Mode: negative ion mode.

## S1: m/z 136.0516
Top (> 50 %): 67.0296 [C3H3N2- loss of C3H3NO] 92.9198 109.0408 [C5H5N2O- loss of HCN]
High (15–50 %): 80.9650 105.9606 108.8994
Mid (4–15 %): 100.8695 110.1337
Which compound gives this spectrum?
Likely formula C6H7N3O ([M-H]-, ion C6H6N3O-). Confidence 0.75. The spectrum may be mixed. It comes off at 652 s. CE 40.

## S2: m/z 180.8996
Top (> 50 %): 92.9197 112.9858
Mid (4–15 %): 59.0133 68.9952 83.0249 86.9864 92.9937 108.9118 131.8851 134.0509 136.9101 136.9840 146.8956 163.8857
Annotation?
Reads as inorganic or metal-containing ion. Confidence 0.80. The spectrum may be mixed. It comes off at 652 s. CE 40.

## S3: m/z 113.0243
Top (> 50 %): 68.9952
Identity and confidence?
Likely formula C5H6O3 ([M-H]-, ion C5H5O3-). Some main peaks are unassigned, so the spectrum may be mixed. The spectrum may be mixed. It comes off at 652 s. CE 40.

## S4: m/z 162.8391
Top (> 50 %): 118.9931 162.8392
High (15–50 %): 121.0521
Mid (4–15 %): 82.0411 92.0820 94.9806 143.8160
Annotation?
Unknown. The spectrum may be mixed. It comes off at 654 s. CE 40.

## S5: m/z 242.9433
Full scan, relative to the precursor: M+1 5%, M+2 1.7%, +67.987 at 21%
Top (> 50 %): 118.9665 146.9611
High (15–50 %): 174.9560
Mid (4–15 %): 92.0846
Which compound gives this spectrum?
Reads as inorganic or metal-containing ion. Confidence 0.80. It comes off at 655 s. CE 40.

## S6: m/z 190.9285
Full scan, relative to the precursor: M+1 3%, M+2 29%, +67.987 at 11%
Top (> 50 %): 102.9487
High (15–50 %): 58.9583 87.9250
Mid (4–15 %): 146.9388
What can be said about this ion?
Reads as inorganic or metal-containing ion. Confidence 0.80. It comes off at 656 s. CE 40.

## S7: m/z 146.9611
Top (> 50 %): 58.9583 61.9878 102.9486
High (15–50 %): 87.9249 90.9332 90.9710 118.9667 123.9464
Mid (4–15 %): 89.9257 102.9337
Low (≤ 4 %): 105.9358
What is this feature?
Reads as inorganic or metal-containing ion. Confidence 0.80. The spectrum may be mixed. It comes off at 657 s. CE 40.

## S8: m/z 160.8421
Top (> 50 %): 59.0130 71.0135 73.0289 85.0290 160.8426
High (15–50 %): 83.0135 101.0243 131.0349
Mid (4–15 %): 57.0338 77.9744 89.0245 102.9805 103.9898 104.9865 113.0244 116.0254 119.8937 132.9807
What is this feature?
No confident match or formula. The spectrum may be mixed. It comes off at 657 s. CE 40.

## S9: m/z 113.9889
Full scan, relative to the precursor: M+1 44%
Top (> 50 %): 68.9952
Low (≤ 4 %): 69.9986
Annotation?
Likely Trifluoroacetic acid, O=C(O)C(F)(F)F (C2HF3O2, [M-H]-). Class: Carboxylic acids and derivatives. What was isolated is the M+1 isotope of that ion. Confidence 0.77. It comes off at 659 s. CE 40.

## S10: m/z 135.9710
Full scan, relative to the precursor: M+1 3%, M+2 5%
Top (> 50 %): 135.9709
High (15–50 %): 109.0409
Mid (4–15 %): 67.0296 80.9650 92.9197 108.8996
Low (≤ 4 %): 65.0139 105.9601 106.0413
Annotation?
Likely formula C2H3NO4S ([M-H]-, ion C2H2NO4S-). It comes off at 660 s. CE 40.

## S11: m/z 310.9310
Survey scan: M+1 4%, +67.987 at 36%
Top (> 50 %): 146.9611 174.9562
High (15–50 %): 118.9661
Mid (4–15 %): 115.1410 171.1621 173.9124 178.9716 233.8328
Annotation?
Reads as inorganic or metal-containing ion. This scan alone may not settle the call. Confidence 0.78. It comes off at 660 s. CE 40.

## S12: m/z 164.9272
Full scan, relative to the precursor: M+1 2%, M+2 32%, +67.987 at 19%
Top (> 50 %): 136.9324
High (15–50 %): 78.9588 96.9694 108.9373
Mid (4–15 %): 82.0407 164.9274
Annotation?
Reads as inorganic or metal-containing ion. Confidence 0.80. It comes off at 661 s. CE 40.

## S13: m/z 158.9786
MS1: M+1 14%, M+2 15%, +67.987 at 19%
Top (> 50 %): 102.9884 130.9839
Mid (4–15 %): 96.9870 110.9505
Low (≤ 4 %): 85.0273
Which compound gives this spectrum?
Probably not a sample metabolite as such: magnesium adduct ion, MgC3H3O6-. This scan alone may not settle the call. Confidence 0.84. It comes off at 662 s. CE 40.

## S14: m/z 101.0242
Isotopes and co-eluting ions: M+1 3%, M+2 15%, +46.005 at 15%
Top (> 50 %): 73.0292 [C3H5O2- loss of CO] 101.0240 [C4H5O3- (precursor)]
High (15–50 %): 57.0338 [C3H5O- loss of CO2] 61.9879
Annotation?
Best ion formula, uncertain: C4H5O3-. Confidence 0.79. It comes off at 662 s. CE 40.

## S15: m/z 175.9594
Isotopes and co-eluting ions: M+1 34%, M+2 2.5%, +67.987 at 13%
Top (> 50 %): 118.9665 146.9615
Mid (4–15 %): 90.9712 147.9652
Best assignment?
Reads as inorganic or metal-containing ion. Confidence 0.80. It comes off at 663 s. CE 40.

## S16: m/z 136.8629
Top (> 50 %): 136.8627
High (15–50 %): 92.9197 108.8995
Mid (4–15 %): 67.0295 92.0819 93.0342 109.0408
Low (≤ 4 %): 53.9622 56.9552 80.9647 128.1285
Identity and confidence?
Reads as inorganic or metal-containing ion. Confidence 0.80. The spectrum may be mixed. It comes off at 663 s. CE 40.

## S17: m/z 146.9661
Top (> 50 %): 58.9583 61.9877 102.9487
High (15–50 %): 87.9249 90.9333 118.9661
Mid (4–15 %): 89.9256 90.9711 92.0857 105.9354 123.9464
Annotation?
Reads as inorganic or metal-containing ion. Confidence 0.80. The spectrum may be mixed. It comes off at 663 s. CE 40.

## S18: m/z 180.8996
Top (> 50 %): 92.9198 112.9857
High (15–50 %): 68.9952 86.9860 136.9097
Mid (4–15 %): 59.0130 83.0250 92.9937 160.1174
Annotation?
Reads as inorganic or metal-containing ion. Confidence 0.80. The spectrum may be mixed. It comes off at 663 s. CE 40.

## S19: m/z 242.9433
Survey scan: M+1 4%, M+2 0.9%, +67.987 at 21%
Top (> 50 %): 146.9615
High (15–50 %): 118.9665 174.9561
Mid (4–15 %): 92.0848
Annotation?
Reads as inorganic or metal-containing ion. Confidence 0.80. It comes off at 665 s. CE 40.

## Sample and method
Sample origin: Canis lupus familiaris
Mass spectrometer: Thermo Q Exactive Orbitrap
Material: serum
Sample: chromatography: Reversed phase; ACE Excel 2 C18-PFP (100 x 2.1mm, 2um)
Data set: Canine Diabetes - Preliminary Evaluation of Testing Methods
